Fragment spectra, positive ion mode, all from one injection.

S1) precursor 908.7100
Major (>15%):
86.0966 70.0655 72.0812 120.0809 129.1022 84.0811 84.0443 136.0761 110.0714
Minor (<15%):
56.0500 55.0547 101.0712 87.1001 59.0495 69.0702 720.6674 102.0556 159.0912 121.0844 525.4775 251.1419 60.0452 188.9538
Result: Fragments with one fitting formula: 136.0761 C8H10NO+, 129.1022 C6H13N2O+, 120.0809 C8H10N+, 110.0714 C5H8N3+, 101.0712 C4H9N2O+, 86.0966 C5H12N+, 84.0811 C5H10N+, 84.0443 C4H6NO+, 72.0812 C4H10N+, 70.0655 C4H8N+, 56.0500 C3H6N+, 55.0547 C4H7+. Possible markers: 136.0761 (tyrosine immonium), 120.0809 (phenylalanine immonium), 110.0714 (histidine immonium). Observed at 5.5 min.

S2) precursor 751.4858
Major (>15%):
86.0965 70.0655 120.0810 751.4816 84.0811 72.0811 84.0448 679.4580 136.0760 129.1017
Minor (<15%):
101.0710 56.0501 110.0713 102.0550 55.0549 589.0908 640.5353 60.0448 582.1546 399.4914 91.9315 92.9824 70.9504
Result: Fragments with one fitting formula: 136.0760 C8H10NO+, 120.0810 C8H10N+, 110.0713 C5H8N3+, 102.0550 C4H8NO2+, 101.0710 C4H9N2O+, 86.0965 C5H12N+, 84.0811 C5H10N+, 84.0448 C4H6NO+, 72.0811 C4H10N+, 70.0655 C4H8N+, 60.0448 C2H6NO+, 56.0501 C3H6N+, 55.0549 C4H7+. Possible markers: 136.0760 (tyrosine immonium), 120.0810 (phenylalanine immonium), 86.0965 (leucine or isoleucine immonium). Observed at 5.9 min.

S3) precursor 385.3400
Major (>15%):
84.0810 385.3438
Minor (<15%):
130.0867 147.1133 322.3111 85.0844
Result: [M+H]+ of C22H44N2O3; probably Ornithine-C17:0, CCCCCCCCCCCCCCCCC(=O)NC(CCCN)C(=O)O or a near isomer. Likely class: Carboxylic acids and derivatives. Observed at 6.0 min.
Annotated peaks: 84.0810 C5H10N+; 130.0867 C6H12NO2+; 147.1133 C6H15N2O2+; 322.3111 C21H40NO+ (CH5NO2 lost); 385.3438 C22H45N2O3+ precursor

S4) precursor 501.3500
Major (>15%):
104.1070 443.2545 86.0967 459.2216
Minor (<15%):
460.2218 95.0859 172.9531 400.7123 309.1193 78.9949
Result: Fragments with one fitting formula: 104.1070 C5H14NO+, 95.0859 C7H11+, 86.0967 C5H12N+. Possible markers: 104.1070 (choline), 86.0967 (leucine or isoleucine immonium). Observed at 6.6 min.

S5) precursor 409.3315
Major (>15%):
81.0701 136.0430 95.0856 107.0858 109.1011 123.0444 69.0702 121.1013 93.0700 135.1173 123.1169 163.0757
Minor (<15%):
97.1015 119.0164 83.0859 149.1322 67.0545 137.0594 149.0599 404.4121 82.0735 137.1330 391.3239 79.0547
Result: Ion C25H45O4+, likely [M+H]+ of C25H44O4; structure open. Likely class: Fatty Acyls. A better scan would help confirm this. Observed at 6.6 min.
Annotated peaks: 67.0545 C5H7+; 69.0702 C5H9+; 79.0547 C6H7+; 81.0701 C6H9+; 83.0859 C6H11+; 93.0700 C7H9+; 95.0856 C7H11+; 97.1015 C7H13+; 107.0858 C8H11+; 109.1011 C8H13+; 121.1013 C9H13+; 123.0444 C7H7O2+; 123.1169 C9H15+; 135.1173 C10H15+; 137.0594 C8H9O2+; 137.1330 C10H17+; 149.0599 C9H9O2+; 149.1322 C11H17+; 163.0757 C10H11O2+

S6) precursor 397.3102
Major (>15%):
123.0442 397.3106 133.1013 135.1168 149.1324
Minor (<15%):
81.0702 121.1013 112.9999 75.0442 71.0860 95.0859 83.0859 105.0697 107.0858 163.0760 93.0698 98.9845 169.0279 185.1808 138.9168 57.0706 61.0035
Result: Ion formula probably C27H41O2+. Observed at 7.3 min.
Annotated peaks: 57.0706 C4H9+; 71.0860 C5H11+; 75.0442 C3H7O2+; 81.0702 C6H9+; 83.0859 C6H11+; 93.0698 C7H9+; 95.0859 C7H11+; 105.0697 C8H9+; 107.0858 C8H11+; 121.1013 C9H13+; 123.0442 C7H7O2+; 133.1013 C10H13+; 135.1168 C10H15+; 149.1324 C11H17+; 163.0760 C10H11O2+; 397.3106 C27H41O2+ precursor

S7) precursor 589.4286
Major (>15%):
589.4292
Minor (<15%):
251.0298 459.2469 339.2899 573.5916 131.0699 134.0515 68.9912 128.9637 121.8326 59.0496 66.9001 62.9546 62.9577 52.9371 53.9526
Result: Ion formula C30H62NaO9+; adduct and structure open. This ion alone may not settle the call. Observed at 7.7 min.

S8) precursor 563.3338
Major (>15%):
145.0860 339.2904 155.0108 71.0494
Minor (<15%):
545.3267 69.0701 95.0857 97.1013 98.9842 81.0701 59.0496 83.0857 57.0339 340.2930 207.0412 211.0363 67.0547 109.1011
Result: Ion formula probably C28H52O9P+. Observed at 7.8 min.
Annotated peaks: 57.0339 C3H5O+; 59.0496 C3H7O+; 69.0701 C5H9+; 71.0494 C4H7O+; 81.0701 C6H9+; 83.0857 C6H11+; 95.0857 C7H11+; 97.1013 C7H13+; 98.9842 H4O4P+; 145.0860 C7H13O3+; 155.0108 C3H8O5P+; 207.0412 C7H12O5P+; 339.2904 C21H39O3+; 545.3267 C28H50O8P+ (H2O lost)

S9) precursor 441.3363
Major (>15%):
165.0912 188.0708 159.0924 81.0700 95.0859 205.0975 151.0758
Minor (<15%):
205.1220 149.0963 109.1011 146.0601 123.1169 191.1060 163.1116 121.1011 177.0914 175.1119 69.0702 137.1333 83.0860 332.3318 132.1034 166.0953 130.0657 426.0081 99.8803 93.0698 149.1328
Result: Ion formula probably C29H45O3+. Likely class: Prenol lipids. Observed at 7.9 min.
Annotated peaks: 69.0702 C5H9+; 81.0700 C6H9+; 95.0859 C7H11+; 109.1011 C8H13+; 121.1011 C9H13+; 123.1169 C9H15+; 137.1333 C10H17+; 149.0963 C10H13O+; 151.0758 C9H11O2+; 163.1116 C11H15O+; 165.0912 C10H13O2+; 175.1119 C12H15O+; 177.0914 C11H13O2+; 191.1060 C12H15O2+; 205.1220 C13H17O2+
Possible structures for C29H44O3 [M+H]+ (probability): Vatiquinone, CC(C)=CCCC(C)=CCCC(C)=CCCC(C)(O)CCC1=C(C)C(=O)C(C)=C(C)C1=O: 0.47; 13'-hydroxy-alpha-tocotrienol, CC(=CCCC(C)=CCCC(C)=CCCC1(C)CCc2c(C)c(O)c(C)c(C)c2O1)CO: 0.07; other: 0.46

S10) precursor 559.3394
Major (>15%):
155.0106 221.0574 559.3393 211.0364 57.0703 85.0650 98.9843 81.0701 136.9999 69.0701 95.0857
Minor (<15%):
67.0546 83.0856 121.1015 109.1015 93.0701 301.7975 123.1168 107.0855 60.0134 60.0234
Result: Tentative formulas, best first: C29H52O8P+ (score 0.37, explains 92%). Fragments with one fitting formula: 123.1168 C9H15+, 121.1015 C9H13+, 109.1015 C8H13+, 95.0857 C7H11+, 93.0701 C7H9+, 85.0650 C5H9O+, 83.0856 C6H11+, 81.0701 C6H9+, 69.0701 C5H9+, 67.0546 C5H7+, 57.0703 C4H9+. Observed at 8.2 min.

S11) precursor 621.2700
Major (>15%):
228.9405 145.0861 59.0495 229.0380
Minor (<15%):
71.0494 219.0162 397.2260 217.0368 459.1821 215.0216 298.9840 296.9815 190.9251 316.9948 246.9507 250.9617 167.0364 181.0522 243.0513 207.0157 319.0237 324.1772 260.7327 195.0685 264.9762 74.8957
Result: Fragments with one fitting formula: 145.0861 C7H13O3+, 71.0494 C4H7O+, 59.0495 C3H7O+. Observed at 8.3 min.

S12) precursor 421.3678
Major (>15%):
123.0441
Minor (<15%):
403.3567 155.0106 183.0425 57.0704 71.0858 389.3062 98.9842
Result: Ion C27H49O3+, likely [M+H]+ of C27H48O3; structure open. Observed at 8.4 min.
Annotated peaks: 57.0704 C4H9+; 71.0858 C5H11+; 123.0441 C7H7O2+; 403.3567 C27H47O2+ (H2O lost)
Possible structures for C27H48O3 [M+H]+ (probability): (2,4-didecoxyphenyl)methanol, CCCCCCCCCCOc1ccc(CO)c(OCCCCCCCCCC)c1: 0.10; 5-(2-hydroxyhenicosyl)benzene-1,3-diol, CCCCCCCCCCCCCCCCCCCC(O)Cc1cc(O)cc(O)c1 (in silico): 0.04; other: 0.86

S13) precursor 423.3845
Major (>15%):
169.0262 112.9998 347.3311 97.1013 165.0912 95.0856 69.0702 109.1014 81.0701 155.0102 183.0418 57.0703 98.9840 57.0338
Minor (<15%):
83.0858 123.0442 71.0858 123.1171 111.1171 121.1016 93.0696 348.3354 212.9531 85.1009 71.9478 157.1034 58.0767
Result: Fragments with one fitting formula: 123.1171 C9H15+, 123.0442 C7H7O2+, 121.1016 C9H13+, 111.1171 C8H15+, 109.1014 C8H13+, 97.1013 C7H13+, 95.0856 C7H11+, 93.0696 C7H9+, 85.1009 C6H13+, 83.0858 C6H11+, 81.0701 C6H9+, 71.0858 C5H11+, 69.0702 C5H9+, 57.0703 C4H9+, 57.0338 C3H5O+. Observed at 8.4 min.

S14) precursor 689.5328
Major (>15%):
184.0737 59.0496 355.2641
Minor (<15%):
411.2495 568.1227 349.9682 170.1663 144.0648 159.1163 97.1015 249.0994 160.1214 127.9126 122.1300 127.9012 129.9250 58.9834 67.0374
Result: Fragments with one fitting formula: 159.1163 C12H15+, 97.1015 C7H13+, 59.0496 C3H7O+. Observed at 8.6 min.

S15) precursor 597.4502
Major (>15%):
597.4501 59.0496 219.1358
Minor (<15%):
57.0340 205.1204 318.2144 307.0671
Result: Fragments with one fitting formula: 59.0496 C3H7O+, 57.0340 C3H5O+. Observed at 8.8 min.

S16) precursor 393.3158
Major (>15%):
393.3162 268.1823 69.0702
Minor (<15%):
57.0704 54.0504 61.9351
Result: Ion formula probably C28H41O+. Likely class: Steroids and steroid derivatives. A better scan would help confirm this. Observed at 9.6 min.
Annotated peaks: 57.0704 C4H9+; 69.0702 C5H9+; 268.1823 C19H24O+•; 393.3162 C28H41O+ precursor

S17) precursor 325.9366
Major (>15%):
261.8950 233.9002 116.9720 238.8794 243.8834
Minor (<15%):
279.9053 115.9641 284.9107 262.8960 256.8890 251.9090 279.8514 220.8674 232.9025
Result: Reads as inorganic or metal-containing ion. Observed at 11.9 min.

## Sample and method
Organism: Mus musculus
Acquired on: Q Exactive
Study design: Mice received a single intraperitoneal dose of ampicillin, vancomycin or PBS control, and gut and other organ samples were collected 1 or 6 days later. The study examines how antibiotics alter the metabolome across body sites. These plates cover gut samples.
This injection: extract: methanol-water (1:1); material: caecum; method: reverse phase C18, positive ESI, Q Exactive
Project: ABX 3D Mouse Plates 1-16
